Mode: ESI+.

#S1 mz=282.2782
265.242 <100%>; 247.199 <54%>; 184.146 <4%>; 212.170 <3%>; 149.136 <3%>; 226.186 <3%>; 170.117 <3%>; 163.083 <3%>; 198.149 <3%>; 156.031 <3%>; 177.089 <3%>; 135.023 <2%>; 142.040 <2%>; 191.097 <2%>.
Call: Ion formula C18H36NO+; adduct and structure open. A better scan would help confirm this. RT 57.4 min.

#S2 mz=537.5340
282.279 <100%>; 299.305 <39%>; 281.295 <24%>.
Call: [M+H]+ of C34H68N2O2; probably N-[2-(hexadecanoylamino)ethyl]hexadecanamide, CCCCCCCCCCCCCCCC(=O)NCCNC(=O)CCCCCCCCCCCCCCC or a near isomer. Class: Fatty Acyls. (p = 0.73). RT 57.4 min.
Structure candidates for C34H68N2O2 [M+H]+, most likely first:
- N-[2-(hexadecanoylamino)ethyl]hexadecanamide, CCCCCCCCCCCCCCCC(=O)NCCNC(=O)CCCCCCCCCCCCCCC: 73%
- 2-hexyl-N-[2-(2-hexyldecanoylamino)ethyl]decanamide, CCCCCCCCC(CCCCCC)C(=O)NCCNC(=O)C(CCCCCC)CCCCCCCC: 4%
- none of these: 23%
Assigned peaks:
- 299.305: C18H39N2O+
- 282.279: C18H36NO+
- 281.295: C18H37N2+

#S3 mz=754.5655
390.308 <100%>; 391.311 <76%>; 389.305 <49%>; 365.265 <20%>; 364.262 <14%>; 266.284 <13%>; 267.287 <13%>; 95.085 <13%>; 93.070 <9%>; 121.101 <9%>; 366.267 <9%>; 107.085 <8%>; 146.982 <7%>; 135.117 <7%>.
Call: Low-mass fragments fit 135.117 C10H15+, 121.101 C9H13+, 107.085 C8H11+, 95.085 C7H11+, 93.070 C7H9+. No confident formula. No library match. RT 57.5 min.

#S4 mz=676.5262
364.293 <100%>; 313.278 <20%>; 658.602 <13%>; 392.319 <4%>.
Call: Ion formula C37H75NO7P+; adduct and structure open. A better scan would help confirm this. Much of the strong signal is not assigned to this ion. RT 57.6 min.

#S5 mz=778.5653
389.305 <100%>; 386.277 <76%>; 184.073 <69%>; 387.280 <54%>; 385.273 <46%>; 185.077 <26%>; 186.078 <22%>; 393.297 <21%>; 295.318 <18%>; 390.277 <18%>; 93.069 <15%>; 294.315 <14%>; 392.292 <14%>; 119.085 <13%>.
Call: Low-mass fragments fit 119.085 C9H11+, 93.069 C7H9+. No confident formula. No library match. RT 57.7 min.

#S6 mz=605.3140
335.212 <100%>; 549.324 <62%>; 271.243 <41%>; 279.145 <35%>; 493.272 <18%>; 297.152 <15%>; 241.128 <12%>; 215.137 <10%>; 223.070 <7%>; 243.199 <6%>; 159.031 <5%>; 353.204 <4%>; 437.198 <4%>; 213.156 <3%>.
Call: [M+H]+ of C33H50O6P2, probably Bis (2,4-di-tert-butylphenyl) pentaerythritol diphosphite, CC(C)(C)c1ccc(OP2OCC3(CO2)COP(Oc2ccc(C(C)(C)C)cc2C(C)(C)C)OC3)c(C(C)(C)C)c1. Class: Benzene and substituted derivatives. A better scan would help confirm this. (p = 0.73). RT 57.8 min.
Structure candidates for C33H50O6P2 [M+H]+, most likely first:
- Bis (2,4-di-tert-butylphenyl) pentaerythritol diphosphite, CC(C)(C)c1ccc(OP2OCC3(CO2)COP(Oc2ccc(C(C)(C)C)cc2C(C)(C)C)OC3)c(C(C)(C)C)c1: 73%
- none of these: 27%
Assigned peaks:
- 549.324: C31H51O4P2+ (loss of C2O2)

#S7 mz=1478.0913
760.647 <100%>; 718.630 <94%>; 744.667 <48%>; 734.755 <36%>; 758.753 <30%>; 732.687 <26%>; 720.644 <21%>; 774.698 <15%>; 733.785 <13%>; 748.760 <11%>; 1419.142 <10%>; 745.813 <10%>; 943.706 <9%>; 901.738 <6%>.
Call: Best ion formula, uncertain: C82H156N2NaO14P2+. Another ion of the same compound would help confirm this. Much of the strong signal is not assigned to this ion. RT 57.8 min.

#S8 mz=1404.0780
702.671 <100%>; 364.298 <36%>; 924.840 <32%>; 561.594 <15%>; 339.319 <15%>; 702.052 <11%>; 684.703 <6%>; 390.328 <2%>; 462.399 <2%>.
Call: Best ion formula, uncertain: C78H153N2O14P2+. Another ion of the same compound would help confirm this. Much of the strong signal is not assigned to this ion. RT 57.9 min.

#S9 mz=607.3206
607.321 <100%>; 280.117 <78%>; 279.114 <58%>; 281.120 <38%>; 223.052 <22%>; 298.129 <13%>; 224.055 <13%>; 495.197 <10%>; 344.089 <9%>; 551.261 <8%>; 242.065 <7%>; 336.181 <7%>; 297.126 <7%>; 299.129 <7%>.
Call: Best ion formula, uncertain: C33H51O6P2+. What was isolated is the M+2 isotope of that ion. RT 57.9 min.

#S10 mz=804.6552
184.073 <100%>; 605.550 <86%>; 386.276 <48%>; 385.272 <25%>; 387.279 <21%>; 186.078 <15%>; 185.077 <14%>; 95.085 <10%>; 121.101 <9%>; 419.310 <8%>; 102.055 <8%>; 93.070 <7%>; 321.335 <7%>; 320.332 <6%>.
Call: Low-mass fragments fit 121.101 C9H13+, 102.055 C4H8NO2+, 95.085 C7H11+, 93.070 C7H9+. No confident formula. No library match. RT 58.0 min.

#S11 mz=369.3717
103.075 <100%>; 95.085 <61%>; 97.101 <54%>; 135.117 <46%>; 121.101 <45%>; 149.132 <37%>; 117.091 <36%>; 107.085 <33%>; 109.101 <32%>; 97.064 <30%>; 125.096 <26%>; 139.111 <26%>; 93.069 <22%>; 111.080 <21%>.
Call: Best ion formula, uncertain: C24H49O2+. Class: Fatty Acyls. (p = 0.89). RT 58.1 min.
Assigned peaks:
- 149.132: C11H17+
- 139.111: C9H15O+
- 135.117: C10H15+
- 125.096: C8H13O+
- 121.101: C9H13+
- 117.091: C6H13O2+
- 111.080: C7H11O+
- 109.101: C8H13+
- 107.085: C8H11+
- 103.075: C5H11O2+
- 97.101: C7H13+
- 97.064: C6H9O+
- 95.085: C7H11+
- 93.069: C7H9+

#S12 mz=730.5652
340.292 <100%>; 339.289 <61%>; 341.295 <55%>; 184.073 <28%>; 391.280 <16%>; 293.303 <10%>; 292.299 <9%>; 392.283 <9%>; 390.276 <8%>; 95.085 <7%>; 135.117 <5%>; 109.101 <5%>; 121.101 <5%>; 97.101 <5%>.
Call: Best ion formula, uncertain: C37H80NO12+. The call may need more than this one scan. RT 58.2 min.

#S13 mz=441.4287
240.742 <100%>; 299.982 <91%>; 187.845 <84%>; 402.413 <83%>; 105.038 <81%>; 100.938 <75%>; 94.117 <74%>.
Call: Best ion formula, uncertain: C28H57O3+. Another ion of the same compound would help confirm this. RT 58.2 min.

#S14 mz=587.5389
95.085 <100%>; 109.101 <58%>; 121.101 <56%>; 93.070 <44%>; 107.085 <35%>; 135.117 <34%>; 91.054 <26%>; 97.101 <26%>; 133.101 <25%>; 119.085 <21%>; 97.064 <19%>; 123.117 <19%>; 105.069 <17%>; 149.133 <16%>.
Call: Best ion formula, uncertain: C39H71O3+. (p = 0.71). RT 58.3 min.
Assigned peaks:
- 149.133: C11H17+
- 135.117: C10H15+
- 133.101: C10H13+
- 123.117: C9H15+
- 121.101: C9H13+
- 119.085: C9H11+
- 109.101: C8H13+
- 107.085: C8H11+
- 105.069: C8H9+
- 97.101: C7H13+
- 97.064: C6H9O+
- 95.085: C7H11+
- 93.070: C7H9+
- 91.054: C7H7+

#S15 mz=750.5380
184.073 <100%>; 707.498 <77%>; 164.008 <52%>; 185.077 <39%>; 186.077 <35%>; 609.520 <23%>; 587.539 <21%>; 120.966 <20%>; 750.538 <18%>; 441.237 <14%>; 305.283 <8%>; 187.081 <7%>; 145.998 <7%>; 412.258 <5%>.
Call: Best ion formula, uncertain: C41H78NNaO7P+. A better scan would help confirm this. (p = 0.89). RT 58.3 min.
Assigned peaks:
- 750.538: precursor
- 707.498: C39H73NaO7P+ (loss of C2H5N)
- 609.520: C39H70NaO3+
- 587.539: C39H71O3+
- 441.237: C21H39NaO6P+
- 412.258: C20H40NNaO4P+
- 305.283: C21H37O+
- 164.008: C2H8NNaO4P+
- 145.998: C2H6NNaO3P+

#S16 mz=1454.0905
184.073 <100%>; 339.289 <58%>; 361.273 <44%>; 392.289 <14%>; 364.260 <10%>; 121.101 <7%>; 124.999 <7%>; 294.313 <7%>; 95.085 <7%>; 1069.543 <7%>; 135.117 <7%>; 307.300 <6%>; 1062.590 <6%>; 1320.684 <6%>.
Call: Best ion formula, uncertain: C80H156N2NaO14P2+. RT 58.3 min.
Assigned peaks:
- 307.300: C21H39O+
- 135.117: C10H15+
- 121.101: C9H13+
- 95.085: C7H11+

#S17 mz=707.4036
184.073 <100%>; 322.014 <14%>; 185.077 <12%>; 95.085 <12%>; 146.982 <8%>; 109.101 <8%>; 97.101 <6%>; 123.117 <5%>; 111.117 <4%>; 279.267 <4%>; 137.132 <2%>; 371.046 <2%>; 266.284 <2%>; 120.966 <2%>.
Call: Low-mass fragments fit 109.101 C8H13+, 97.101 C7H13+, 95.085 C7H11+. No confident formula. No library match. RT 58.4 min.

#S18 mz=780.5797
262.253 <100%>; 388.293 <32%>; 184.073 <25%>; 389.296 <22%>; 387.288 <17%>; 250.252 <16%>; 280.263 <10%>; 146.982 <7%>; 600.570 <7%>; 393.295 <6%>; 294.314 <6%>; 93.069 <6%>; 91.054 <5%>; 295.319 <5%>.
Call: Low-mass fragments fit 93.069 C7H9+, 91.054 C7H7+. No confident formula. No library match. RT 58.5 min.

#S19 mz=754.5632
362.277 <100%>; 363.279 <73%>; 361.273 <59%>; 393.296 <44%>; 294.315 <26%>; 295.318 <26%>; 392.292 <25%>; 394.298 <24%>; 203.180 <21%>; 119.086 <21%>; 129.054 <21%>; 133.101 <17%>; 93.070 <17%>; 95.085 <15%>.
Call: Low-mass fragments fit 133.101 C10H13+, 129.054 C6H9O3+, 119.086 C9H11+, 95.085 C7H11+, 93.070 C7H9+. No confident formula. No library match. RT 58.5 min.

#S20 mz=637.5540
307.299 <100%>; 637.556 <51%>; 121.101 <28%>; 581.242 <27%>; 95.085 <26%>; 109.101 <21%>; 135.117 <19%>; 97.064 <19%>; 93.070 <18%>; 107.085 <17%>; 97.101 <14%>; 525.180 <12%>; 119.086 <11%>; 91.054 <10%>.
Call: Best ion formula, uncertain: C43H73O3+. RT 58.6 min.
Assigned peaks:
- 637.556: precursor
- 307.299: C21H39O+
- 135.117: C10H15+
- 121.101: C9H13+
- 119.086: C9H11+
- 109.101: C8H13+
- 107.085: C8H11+
- 97.101: C7H13+
- 97.064: C6H9O+
- 95.085: C7H11+
- 93.070: C7H9+
- 91.054: C7H7+

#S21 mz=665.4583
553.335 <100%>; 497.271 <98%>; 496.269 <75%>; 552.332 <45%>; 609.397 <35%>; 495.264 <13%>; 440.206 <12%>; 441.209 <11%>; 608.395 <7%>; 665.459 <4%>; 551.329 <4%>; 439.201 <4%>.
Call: Best ion formula, uncertain: C42H64O4P+. What was isolated is the M+2 isotope of that ion. RT 58.7 min.

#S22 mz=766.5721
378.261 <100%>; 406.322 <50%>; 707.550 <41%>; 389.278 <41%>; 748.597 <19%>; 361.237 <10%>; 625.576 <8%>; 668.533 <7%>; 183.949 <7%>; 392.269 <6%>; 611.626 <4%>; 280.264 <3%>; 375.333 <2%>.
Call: Ion formula C44H81NO7P+; adduct and structure open. A better scan would help confirm this. RT 59.1 min.

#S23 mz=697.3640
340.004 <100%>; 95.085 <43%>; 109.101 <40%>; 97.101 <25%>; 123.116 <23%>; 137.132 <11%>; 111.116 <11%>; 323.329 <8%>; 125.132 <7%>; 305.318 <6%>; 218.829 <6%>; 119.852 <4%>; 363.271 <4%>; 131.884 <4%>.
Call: Low-mass fragments fit 137.132 C10H17+, 125.132 C9H17+, 123.116 C9H15+, 111.116 C8H15+, 109.101 C8H13+, 97.101 C7H13+, 95.085 C7H11+. No confident formula. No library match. RT 59.4 min.

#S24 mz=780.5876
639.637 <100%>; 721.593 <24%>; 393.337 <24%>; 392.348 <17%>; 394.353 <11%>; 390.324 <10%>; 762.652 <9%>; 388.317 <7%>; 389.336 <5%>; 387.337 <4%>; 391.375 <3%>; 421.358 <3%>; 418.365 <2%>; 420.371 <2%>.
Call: Ion formula C45H83NO7P+; adduct and structure open. A better scan would help confirm this. RT 59.5 min.

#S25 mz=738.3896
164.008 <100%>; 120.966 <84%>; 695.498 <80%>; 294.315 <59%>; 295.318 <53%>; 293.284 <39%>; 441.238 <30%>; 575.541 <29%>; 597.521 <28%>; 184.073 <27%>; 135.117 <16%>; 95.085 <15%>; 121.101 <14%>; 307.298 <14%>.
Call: Low-mass fragments fit 135.117 C10H15+, 121.101 C9H13+, 95.085 C7H11+. No confident formula. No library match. RT 59.5 min.

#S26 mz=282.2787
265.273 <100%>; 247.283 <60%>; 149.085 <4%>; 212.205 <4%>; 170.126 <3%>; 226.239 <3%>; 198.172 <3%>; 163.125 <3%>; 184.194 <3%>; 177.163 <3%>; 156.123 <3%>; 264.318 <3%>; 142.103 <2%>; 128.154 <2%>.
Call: Ion formula C18H36NO+; adduct and structure open. A better scan would help confirm this. Much of the strong signal is not assigned to this ion. RT 59.7 min.

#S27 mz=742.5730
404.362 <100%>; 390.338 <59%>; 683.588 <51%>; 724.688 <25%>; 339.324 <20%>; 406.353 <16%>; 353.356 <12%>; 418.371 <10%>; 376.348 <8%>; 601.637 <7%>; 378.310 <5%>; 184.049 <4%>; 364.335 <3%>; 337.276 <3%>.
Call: Best ion formula, uncertain: C42H81NO7P+. A better scan would help confirm this. RT 59.7 min.

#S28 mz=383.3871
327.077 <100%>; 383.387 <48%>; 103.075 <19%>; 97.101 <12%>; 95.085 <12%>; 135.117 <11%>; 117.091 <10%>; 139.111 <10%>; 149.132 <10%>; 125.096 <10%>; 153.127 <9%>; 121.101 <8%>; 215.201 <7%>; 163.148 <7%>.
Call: Ion C25H51O2+, likely [M+H]+ of C25H50O2; structure open. RT 59.9 min.

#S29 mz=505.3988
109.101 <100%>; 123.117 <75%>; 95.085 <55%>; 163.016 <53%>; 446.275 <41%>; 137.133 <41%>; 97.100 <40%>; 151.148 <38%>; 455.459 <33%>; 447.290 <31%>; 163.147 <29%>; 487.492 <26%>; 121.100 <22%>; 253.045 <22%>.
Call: Best ion formula, uncertain: C30H53N2O4+. RT 60.0 min.

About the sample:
Sample origin: Homo sapiens
Mass spectrometer: LTQ Orbitrap Velos
Preparation in this study: MPLEx chloroform/methanol extraction; lipid (organic) phase dried and analysed by LC-MS/MS in positive mode on an LTQ Orbitrap Velos.
Time: 7 hours
Treatment: MERS-CoV delta16 mutant infection
Method: lipidomics, positive mode
Material: Calu-3 2B4 cells
Study: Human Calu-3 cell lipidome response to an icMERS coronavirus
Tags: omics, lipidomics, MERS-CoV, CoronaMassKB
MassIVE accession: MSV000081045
